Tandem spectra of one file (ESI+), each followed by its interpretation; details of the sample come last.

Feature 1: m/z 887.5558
627.529  1000, 282.947  482 "C6H4O11P+", 605.572  169, 341.318  73 "C25H41+", 343.290  45,
869.494  40, 603.417  36, 269.236  29, 870.612  29, 802.729  27,
645.572  24, 606.454  21
ID: Tentatively the lipid PI 38:4 (C47H83O13P, [M+H]+). A better scan would help confirm this. tR 3633 s.

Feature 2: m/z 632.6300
614.615  1000 "C42H80NO+ (H2O lost)", 264.232  816 "C17H30NO+", 602.651  168, 282.239  68 "C17H32NO2+", 368.374  54,
615.328  51, 252.237  21
ID: Tentatively the lipid Cer 42:1;O2 (C42H83NO3, [M+H-H2O]+). A better scan would help confirm this. tR 3638 s.

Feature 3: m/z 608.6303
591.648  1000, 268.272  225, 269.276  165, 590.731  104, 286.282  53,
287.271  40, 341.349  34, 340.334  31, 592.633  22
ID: Composition C40H82NO2+; not identified further. A better scan would help confirm this. Some main peaks are unassigned, so the spectrum may be mixed. tR 3637 s.

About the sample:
Organism: Homo sapiens
Mass spectrometer: LTQ Orbitrap Velos
Preparation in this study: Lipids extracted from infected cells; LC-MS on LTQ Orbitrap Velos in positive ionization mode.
Strain: 2B4
Dose: MOI 5
Treatment: mock infection
Time: 12 h post-infection
Material: cells
Method: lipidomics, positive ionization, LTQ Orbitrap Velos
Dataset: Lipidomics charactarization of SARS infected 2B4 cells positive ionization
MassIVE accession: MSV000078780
